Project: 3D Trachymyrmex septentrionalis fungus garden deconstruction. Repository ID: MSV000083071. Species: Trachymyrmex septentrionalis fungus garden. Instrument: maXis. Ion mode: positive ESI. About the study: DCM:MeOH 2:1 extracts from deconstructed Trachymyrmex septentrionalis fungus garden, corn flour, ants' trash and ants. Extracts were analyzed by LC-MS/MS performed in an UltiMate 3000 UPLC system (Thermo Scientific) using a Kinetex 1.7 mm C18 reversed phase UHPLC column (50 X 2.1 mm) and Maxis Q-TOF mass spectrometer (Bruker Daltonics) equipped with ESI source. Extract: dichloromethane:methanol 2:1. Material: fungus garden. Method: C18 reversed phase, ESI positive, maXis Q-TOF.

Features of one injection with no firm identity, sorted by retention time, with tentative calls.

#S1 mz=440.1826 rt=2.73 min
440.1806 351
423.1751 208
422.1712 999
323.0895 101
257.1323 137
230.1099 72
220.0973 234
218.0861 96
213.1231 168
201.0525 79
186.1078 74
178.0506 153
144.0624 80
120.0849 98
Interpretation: Ion formula probably C23H26N3O6+. A better scan would help confirm this. Estimated probability 0.79.
Annotated peaks: 440.1806 = C23H26N3O6+ (precursor); 422.1712 = C23H24N3O5+; 323.0895 = C17H13N3O4+•; 257.1323 = C20H17+; 220.0973 = C12H14NO3+; 213.1231 = C10H17N2O3+; 201.0525 = C7H9N2O5+; 178.0506 = C9H8NO3+

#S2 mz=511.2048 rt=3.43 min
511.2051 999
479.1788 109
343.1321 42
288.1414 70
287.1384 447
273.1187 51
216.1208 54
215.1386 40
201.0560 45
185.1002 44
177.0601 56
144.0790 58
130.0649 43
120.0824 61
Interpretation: Losses from the precursor: CH4O to 479.1788. Low-mass fragments fit 130.0649 C9H8N+.

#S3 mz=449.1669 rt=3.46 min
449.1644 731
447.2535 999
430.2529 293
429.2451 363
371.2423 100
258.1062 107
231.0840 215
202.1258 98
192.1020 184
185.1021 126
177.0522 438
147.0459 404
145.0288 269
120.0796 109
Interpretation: No annotation.

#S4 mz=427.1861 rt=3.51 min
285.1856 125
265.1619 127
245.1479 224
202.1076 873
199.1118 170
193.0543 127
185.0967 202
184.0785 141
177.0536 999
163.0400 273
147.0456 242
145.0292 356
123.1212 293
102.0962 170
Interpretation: Ion formula probably C23H27N2O6+. Estimated probability 0.60.
Annotated peaks: 285.1856 = C19H25O2+; 202.1076 = C9H16NO4+; 199.1118 = C14H15O+; 185.0967 = C13H13O+; 163.0400 = C9H7O3+; 147.0456 = C9H7O2+; 145.0292 = C9H5O2+

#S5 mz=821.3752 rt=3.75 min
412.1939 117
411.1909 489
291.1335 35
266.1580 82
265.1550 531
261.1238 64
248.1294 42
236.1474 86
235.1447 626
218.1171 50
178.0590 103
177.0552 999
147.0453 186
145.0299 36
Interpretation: Ion formula probably C46H53N4O10+. Estimated probability 0.90.
Chance of each structure for C23H26N2O5 [2M+H]+: COc1cc(C=CC(=O)NCCCCNC(=O)C=Cc2ccc(O)cc2)ccc1O: 30%; Coumaroyl feruloylputrescine, COc1cc(C=CC(=O)N(CCCCN)C(=O)C=Cc2ccc(O)cc2)ccc1O: 4%; something else: 66%
Annotated peaks: 265.1550 = C14H21N2O3+; 261.1238 = C14H17N2O3+; 248.1294 = C14H18NO3+; 235.1447 = C13H19N2O2+; 177.0552 = C10H9O3+; 147.0453 = C9H7O2+

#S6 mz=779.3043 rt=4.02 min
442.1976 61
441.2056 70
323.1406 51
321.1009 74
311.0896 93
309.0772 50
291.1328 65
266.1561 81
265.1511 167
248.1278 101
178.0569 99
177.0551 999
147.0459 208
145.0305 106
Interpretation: Likely formula C40H46N2O14 ([M+H]+, ion C40H47N2O14+). A better scan would help confirm this. Estimated probability 0.78.
Annotated peaks: 323.1406 = C19H19N2O3+; 311.0896 = C13H15N2O7+; 248.1278 = C14H18NO3+; 177.0551 = C10H9O3+

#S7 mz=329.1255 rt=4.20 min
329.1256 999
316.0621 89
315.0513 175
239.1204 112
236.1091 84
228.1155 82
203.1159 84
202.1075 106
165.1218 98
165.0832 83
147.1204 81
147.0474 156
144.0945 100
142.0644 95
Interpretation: Ion formula C19H18N2NaO2+; adduct and structure open. This ion alone may not settle the call.

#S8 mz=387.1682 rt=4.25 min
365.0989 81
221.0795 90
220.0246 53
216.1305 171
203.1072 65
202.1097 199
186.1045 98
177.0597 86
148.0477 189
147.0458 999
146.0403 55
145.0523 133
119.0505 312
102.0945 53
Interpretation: Ion formula probably C22H24N2NaO3+. This ion alone may not settle the call. Some main peaks are unassigned, so the spectrum may be mixed.

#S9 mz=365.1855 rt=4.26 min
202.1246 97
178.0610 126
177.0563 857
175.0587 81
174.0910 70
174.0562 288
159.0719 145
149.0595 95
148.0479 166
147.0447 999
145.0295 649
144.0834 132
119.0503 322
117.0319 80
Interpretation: Likely formula C22H24N2O3 ([M+H]+, ion C22H25N2O3+). Estimated probability 0.87.
Annotated peaks: 202.1246 = C13H16NO+; 177.0563 = C10H9O3+; 174.0910 = C11H12NO+; 174.0562 = C10H8NO2+; 149.0595 = C9H9O2+; 147.0447 = C9H7O2+; 145.0295 = C9H5O2+; 119.0503 = C8H7O+

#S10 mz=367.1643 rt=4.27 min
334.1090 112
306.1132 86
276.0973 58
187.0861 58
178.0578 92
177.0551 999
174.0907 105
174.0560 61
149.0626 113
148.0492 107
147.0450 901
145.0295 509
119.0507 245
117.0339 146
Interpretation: [M+H]+ of C21H22N2O4; best candidate, uncertain: COc1ccc2[nH]cc(CCNC(=O)C=Cc3ccc(O)c(OC)c3)c2c1. Estimated probability 0.53.
Chance of each structure for C21H22N2O4 [M+H]+: COc1ccc2[nH]cc(CCNC(=O)C=Cc3ccc(O)c(OC)c3)c2c1: 53%; something else: 47%
Annotated peaks: 306.1132 = C19H16NO3+; 187.0861 = C11H11N2O+; 177.0551 = C10H9O3+; 174.0560 = C10H8NO2+; 147.0450 = C9H7O2+; 145.0295 = C9H5O2+; 117.0339 = C8H5O+

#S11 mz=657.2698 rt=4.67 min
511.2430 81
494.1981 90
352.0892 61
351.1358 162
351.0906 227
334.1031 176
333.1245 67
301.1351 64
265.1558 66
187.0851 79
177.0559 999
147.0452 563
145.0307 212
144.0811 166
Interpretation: Likely formula C39H36N4O6 ([M+H]+, ion C39H37N4O6+). Estimated probability 0.72.
Annotated peaks: 511.2430 = C35H31N2O2+; 494.1981 = C31H28NO5+; 351.1358 = C20H19N2O4+; 334.1031 = C15H16N3O6+; 333.1245 = C20H17N2O3+; 301.1351 = C20H17N2O+; 265.1558 = C14H21N2O3+; 177.0559 = C10H9O3+; 147.0452 = C9H7O2+; 144.0811 = C10H10N+

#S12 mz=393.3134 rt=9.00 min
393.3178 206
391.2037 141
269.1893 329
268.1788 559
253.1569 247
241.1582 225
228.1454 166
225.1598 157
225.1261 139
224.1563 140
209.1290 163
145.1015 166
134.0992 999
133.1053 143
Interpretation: Ion formula probably C28H41O+. A better scan would help confirm this. Some main peaks are unassigned, so the spectrum may be mixed.

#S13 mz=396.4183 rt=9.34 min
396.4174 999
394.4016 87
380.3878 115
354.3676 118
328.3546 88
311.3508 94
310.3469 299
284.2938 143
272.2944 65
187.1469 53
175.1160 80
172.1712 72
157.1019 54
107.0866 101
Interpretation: Low-mass fragments fit 172.1712 C10H22NO+, 157.1019 C12H13+, 107.0866 C8H11+.
